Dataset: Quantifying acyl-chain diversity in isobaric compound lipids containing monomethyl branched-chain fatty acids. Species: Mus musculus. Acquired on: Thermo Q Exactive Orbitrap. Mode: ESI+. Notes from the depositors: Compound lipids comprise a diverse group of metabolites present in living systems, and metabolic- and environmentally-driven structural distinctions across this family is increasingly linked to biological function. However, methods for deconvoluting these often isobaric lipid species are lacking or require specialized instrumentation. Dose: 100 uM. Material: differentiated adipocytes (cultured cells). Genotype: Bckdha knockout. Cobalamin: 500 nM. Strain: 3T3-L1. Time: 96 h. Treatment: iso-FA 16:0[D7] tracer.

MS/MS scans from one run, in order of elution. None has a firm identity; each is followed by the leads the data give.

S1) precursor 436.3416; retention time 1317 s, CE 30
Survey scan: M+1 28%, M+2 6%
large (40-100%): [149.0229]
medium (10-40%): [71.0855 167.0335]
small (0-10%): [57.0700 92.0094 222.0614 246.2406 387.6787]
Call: Likely formula C26H42O4 ([M+NH4]+, ion C26H46NO4+). Likely class: Benzene and substituted derivatives. Estimated probability 0.93.
Ranked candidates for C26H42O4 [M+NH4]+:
  Dinonyl phthalate, CCCCCCCCCOC(=O)c1ccccc1C(=O)OCCCCCCCCC: 0.11
  Octyl decyl phthalate, CCCCCCCCCCOC(=O)c1ccccc1C(=O)OCCCCCCCC: 0.05
  1-O-heptyl 2-O-undecyl benzene-1,2-dicarboxylate, CCCCCCCCCCCOC(=O)c1ccccc1C(=O)OCCCCCCC: 0.04
  bis(2-ethylheptyl) benzene-1,2-dicarboxylate, CCCCCC(CC)COC(=O)c1ccccc1C(=O)OCC(CC)CCCCC: 0.03
  none of these: 0.77
Peak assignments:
  57.0700 = C4H9+
  71.0855 = C5H11+
  149.0229 = C8H5O3+
  167.0335 = C8H7O4+

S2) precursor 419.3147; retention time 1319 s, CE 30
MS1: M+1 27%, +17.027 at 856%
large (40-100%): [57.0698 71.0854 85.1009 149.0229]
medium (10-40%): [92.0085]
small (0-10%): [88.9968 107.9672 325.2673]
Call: Likely formula C26H42O4 ([M+H]+, ion C26H43O4+). Likely class: Benzene and substituted derivatives. Estimated probability 0.96.
Ranked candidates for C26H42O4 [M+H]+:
  Diisononyl phthalate, CC(C)CCCCCCOC(=O)c1ccccc1C(=O)OCCCCCCC(C)C: 0.30
  Bis(3,5,5-trimethylhexyl) phthalate, CC(CCOC(=O)c1ccccc1C(=O)OCCC(C)CC(C)(C)C)CC(C)(C)C: 0.05
  bis(2,4-dimethylheptyl) benzene-1,2-dicarboxylate, CCCC(C)CC(C)COC(=O)c1ccccc1C(=O)OCC(C)CC(C)CCC: 0.03
  none of these: 0.62
Peak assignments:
  57.0698 = C4H9+
  71.0854 = C5H11+
  85.1009 = C6H13+
  149.0229 = C8H5O3+

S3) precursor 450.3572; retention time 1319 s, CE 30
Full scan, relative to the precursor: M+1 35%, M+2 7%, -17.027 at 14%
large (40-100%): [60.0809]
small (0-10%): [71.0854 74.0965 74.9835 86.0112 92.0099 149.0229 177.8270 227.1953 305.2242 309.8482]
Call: Composition C27H48NO4+; not identified further. A better scan would help confirm this. Estimated probability 0.95.
Peak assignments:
  60.0809 = C3H10N+
  149.0229 = C8H5O3+

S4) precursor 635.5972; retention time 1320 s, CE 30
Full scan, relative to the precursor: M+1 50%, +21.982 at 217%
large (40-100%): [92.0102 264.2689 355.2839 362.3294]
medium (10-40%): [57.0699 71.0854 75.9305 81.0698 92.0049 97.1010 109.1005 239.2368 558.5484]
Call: Fragments with one fitting formula: 109.1005 C8H13+, 97.1010 C7H13+, 81.0698 C6H9+, 71.0854 C5H11+, 57.0699 C4H9+. No formula scored well. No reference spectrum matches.

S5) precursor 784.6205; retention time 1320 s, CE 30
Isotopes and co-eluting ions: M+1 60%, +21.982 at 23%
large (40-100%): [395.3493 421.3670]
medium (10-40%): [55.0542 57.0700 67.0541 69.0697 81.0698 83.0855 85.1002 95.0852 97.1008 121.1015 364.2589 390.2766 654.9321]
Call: Likely the lipid PE O-40:3 (C45H86NO7P, [M+H]+). Estimated probability 0.82.
Peak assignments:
  55.0542 = C4H7+
  57.0700 = C4H9+
  67.0541 = C5H7+
  69.0697 = C5H9+
  81.0698 = C6H9+
  83.0855 = C6H11+
  85.1002 = C6H13+
  95.0852 = C7H11+
  97.1008 = C7H13+
  121.1015 = C9H13+
  364.2589 = C18H39NO4P+
  390.2766 = C20H41NO4P+
  421.3670 = C27H49O3+

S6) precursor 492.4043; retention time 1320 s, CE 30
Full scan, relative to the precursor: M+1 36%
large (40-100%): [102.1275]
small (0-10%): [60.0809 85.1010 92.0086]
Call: Tentative composition C30H54NO4+. Estimated probability 0.81.
Peak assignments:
  85.1010 = C6H13+

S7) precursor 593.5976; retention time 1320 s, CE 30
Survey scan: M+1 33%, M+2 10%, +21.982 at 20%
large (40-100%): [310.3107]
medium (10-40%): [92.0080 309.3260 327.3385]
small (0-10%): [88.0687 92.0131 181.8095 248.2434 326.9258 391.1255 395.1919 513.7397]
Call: [M+H]+ of C38H76N2O2; a weak lead is CCCCCCCCCCCCCCCCCC(=O)NCCNC(=O)CCCCCCCCCCCCCCCCC or something close to it. A better scan would help confirm this. Estimated probability 0.56.
Ranked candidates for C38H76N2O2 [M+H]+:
  CCCCCCCCCCCCCCCCCC(=O)NCCNC(=O)CCCCCCCCCCCCCCCCC: 0.56
  N-(2-aminoethyl)-N-octadecanoyloctadecanamide, CCCCCCCCCCCCCCCCCC(=O)N(CCN)C(=O)CCCCCCCCCCCCCCCCC: 0.04
  CC(C)CCCCCCCCCCCCCCC(=O)NCCNC(=O)CCCCCCCCCCCCCCC(C)C: 0.03
  none of these: 0.37
Peak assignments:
  309.3260 = C20H41N2+
  310.3107 = C20H40NO+

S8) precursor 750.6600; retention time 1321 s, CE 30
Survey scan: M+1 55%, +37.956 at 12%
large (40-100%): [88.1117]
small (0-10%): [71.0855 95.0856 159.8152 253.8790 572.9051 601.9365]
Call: Tentative composition C46H88NO6+. A better scan would help confirm this. Estimated probability 0.69.
Peak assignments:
  71.0855 = C5H11+

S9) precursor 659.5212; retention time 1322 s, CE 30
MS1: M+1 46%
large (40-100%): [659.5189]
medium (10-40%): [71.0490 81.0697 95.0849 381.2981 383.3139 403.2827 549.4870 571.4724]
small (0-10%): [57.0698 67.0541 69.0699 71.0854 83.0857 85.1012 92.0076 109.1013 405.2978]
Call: Tentative composition C39H72NaO6+.
Peak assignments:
  57.0698 = C4H9+
  67.0541 = C5H7+
  69.0699 = C5H9+
  71.0490 = C4H7O+
  71.0854 = C5H11+
  81.0697 = C6H9+
  83.0857 = C6H11+
  85.1012 = C6H13+
  95.0849 = C7H11+
  109.1013 = C8H13+
  381.2981 = C23H41O4+
  383.3139 = C23H43O4+
  549.4870 = C35H65O4+
  571.4724 = C37H63O4+ (loss of C2H9NaO2)
  659.5189 = C39H72NaO6+ (precursor)

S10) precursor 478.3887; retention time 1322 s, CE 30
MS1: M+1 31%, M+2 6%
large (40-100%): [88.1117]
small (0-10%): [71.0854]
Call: Tentative composition C29H52NO4+. Estimated probability 0.81.
Peak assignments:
  88.1117 = C5H14N+

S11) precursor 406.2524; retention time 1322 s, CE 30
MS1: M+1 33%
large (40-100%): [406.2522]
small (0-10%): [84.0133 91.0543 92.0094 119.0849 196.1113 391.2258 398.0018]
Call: Tentatively diAMS, CC(C)(c1ccccc1)c1ccc(Nc2ccc(C(C)(C)c3ccccc3)cc2)cc1 (C30H31N, [M+H]+). Likely class: Benzene and substituted derivatives. Estimated probability 0.68.
Ranked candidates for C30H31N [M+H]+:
  diAMS, CC(C)(c1ccccc1)c1ccc(Nc2ccc(C(C)(C)c3ccccc3)cc2)cc1: 0.68
  none of these: 0.32
Peak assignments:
  91.0543 = C7H7+
  119.0849 = C9H11+
  196.1113 = C14H14N+
  406.2522 = C30H32N+ (precursor)

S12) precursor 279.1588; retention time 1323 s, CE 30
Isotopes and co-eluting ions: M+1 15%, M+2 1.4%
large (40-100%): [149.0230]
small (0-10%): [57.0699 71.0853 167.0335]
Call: Tentatively MEHP, CCCCC(CC)COC(=O)c1ccccc1C(=O)O (C16H22O4, [M+H]+). Likely class: Benzene and substituted derivatives. Estimated probability 0.67.
Ranked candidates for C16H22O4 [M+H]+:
  MEHP, CCCCC(CC)COC(=O)c1ccccc1C(=O)O: 0.67
  Octyl hydrogen phthalate, CCCCCCCCOC(=O)c1ccccc1C(=O)O: 0.04
  none of these: 0.29
Peak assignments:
  57.0699 = C4H9+
  71.0853 = C5H11+
  149.0230 = C8H5O3+
  167.0335 = C8H7O4+

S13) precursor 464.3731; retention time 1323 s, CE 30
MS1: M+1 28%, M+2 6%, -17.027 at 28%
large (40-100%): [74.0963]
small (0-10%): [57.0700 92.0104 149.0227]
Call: Tentative composition C28H50NO4+. Estimated probability 0.78.
Peak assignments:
  74.0963 = C4H12N+

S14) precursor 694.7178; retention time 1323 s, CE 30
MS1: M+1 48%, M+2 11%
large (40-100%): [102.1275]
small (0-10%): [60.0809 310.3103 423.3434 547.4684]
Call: Fragments with one fitting formula: 102.1275 C6H16N+. Formula candidates: C44H92N3O2+, score 0.38. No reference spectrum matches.

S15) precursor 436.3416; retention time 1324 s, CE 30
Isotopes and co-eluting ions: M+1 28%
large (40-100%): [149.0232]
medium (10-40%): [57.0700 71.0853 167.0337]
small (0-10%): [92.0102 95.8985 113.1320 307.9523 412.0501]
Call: Likely formula C26H42O4 ([M+NH4]+, ion C26H46NO4+). Likely class: Benzene and substituted derivatives. Estimated probability 0.93.
Ranked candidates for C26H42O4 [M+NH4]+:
  Dinonyl phthalate, CCCCCCCCCOC(=O)c1ccccc1C(=O)OCCCCCCCCC: 0.11
  Octyl decyl phthalate, CCCCCCCCCCOC(=O)c1ccccc1C(=O)OCCCCCCCC: 0.05
  1-O-heptyl 2-O-undecyl benzene-1,2-dicarboxylate, CCCCCCCCCCCOC(=O)c1ccccc1C(=O)OCCCCCCC: 0.04
  bis(2-ethylheptyl) benzene-1,2-dicarboxylate, CCCCCC(CC)COC(=O)c1ccccc1C(=O)OCC(CC)CCCCC: 0.03
  none of these: 0.77
Peak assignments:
  57.0700 = C4H9+
  71.0853 = C5H11+
  149.0232 = C8H5O3+
  167.0337 = C8H7O4+

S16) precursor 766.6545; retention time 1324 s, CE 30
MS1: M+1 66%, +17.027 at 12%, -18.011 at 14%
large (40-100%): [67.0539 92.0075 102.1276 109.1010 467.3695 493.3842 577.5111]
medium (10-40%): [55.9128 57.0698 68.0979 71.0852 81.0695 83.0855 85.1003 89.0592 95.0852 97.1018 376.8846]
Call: Composition C46H88NO7+; not identified further. Estimated probability 0.96.
Peak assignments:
  57.0698 = C4H9+
  67.0539 = C5H7+
  71.0852 = C5H11+
  81.0695 = C6H9+
  83.0855 = C6H11+
  85.1003 = C6H13+
  95.0852 = C7H11+
  97.1018 = C7H13+
  109.1010 = C8H13+

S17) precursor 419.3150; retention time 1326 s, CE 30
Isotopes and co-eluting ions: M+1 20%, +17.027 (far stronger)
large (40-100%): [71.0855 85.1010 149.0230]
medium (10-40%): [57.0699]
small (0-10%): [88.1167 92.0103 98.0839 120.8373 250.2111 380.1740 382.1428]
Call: Likely formula C26H42O4 ([M+H]+, ion C26H43O4+). Estimated probability 0.97.
Ranked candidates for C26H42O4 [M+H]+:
  Diisononyl phthalate, CC(C)CCCCCCOC(=O)c1ccccc1C(=O)OCCCCCCC(C)C: 0.30
  Bis(3,5,5-trimethylhexyl) phthalate, CC(CCOC(=O)c1ccccc1C(=O)OCCC(C)CC(C)(C)C)CC(C)(C)C: 0.05
  bis(2,4-dimethylheptyl) benzene-1,2-dicarboxylate, CCCC(C)CC(C)COC(=O)c1ccccc1C(=O)OCC(C)CC(C)CCC: 0.03
  none of these: 0.62
Peak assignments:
  57.0699 = C4H9+
  71.0855 = C5H11+
  85.1010 = C6H13+
  149.0230 = C8H5O3+

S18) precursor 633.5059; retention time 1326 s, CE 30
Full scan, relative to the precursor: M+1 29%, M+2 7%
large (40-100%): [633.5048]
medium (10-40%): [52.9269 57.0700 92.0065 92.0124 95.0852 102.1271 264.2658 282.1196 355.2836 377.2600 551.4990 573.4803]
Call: Composition C37H70NaO6+; not identified further. A better scan would help confirm this.

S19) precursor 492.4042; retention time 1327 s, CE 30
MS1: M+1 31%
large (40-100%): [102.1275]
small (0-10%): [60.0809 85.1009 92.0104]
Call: Tentative composition C30H54NO4+. Estimated probability 0.81.
Peak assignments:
  85.1009 = C6H13+

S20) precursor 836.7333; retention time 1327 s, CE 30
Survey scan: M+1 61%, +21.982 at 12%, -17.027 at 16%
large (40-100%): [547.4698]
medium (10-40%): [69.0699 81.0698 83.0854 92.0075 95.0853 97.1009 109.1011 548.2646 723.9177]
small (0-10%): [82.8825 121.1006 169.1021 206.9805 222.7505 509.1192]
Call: Tentative composition C51H98NO7+. Estimated probability 0.52.
Peak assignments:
  69.0699 = C5H9+
  81.0698 = C6H9+
  83.0854 = C6H11+
  95.0853 = C7H11+
  97.1009 = C7H13+
  109.1011 = C8H13+
  121.1006 = C9H13+
  547.4698 = C35H63O4+

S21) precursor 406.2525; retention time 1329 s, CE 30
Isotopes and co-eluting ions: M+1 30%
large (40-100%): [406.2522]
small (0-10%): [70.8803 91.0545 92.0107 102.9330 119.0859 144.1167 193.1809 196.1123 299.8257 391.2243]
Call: Composition C30H32N+; not identified further. A better scan would help confirm this.

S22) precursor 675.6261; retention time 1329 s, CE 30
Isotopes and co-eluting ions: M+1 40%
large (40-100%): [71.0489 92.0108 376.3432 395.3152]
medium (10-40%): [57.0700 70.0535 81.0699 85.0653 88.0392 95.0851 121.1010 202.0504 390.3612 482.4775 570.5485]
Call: Fragments with one fitting formula: 121.1010 C9H13+, 95.0851 C7H11+, 88.0392 C3H6NO2+, 81.0699 C6H9+, 71.0489 C4H7O+, 57.0700 C4H9+. No formula scored well. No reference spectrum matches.

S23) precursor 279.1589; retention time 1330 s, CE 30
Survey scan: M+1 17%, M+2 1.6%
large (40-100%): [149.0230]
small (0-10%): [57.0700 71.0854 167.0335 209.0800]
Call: Tentatively MEHP, CCCCC(CC)COC(=O)c1ccccc1C(=O)O (C16H22O4, [M+H]+). Estimated probability 0.66.
Ranked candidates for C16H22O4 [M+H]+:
  MEHP, CCCCC(CC)COC(=O)c1ccccc1C(=O)O: 0.66
  Octyl hydrogen phthalate, CCCCCCCCOC(=O)c1ccccc1C(=O)O: 0.04
  none of these: 0.30
Peak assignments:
  57.0700 = C4H9+
  71.0854 = C5H11+
  149.0230 = C8H5O3+

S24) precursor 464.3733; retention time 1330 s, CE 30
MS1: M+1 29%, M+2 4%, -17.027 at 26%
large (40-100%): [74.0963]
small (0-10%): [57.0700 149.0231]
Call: Tentative composition C28H50NO4+. Estimated probability 0.78.
Peak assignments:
  74.0963 = C4H12N+

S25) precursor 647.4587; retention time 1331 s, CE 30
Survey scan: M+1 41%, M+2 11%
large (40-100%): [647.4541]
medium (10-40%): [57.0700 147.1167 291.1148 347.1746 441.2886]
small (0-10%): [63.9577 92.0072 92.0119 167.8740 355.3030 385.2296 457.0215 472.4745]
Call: Likely formula C42H63O3P ([M+H]+, ion C42H64O3P+).
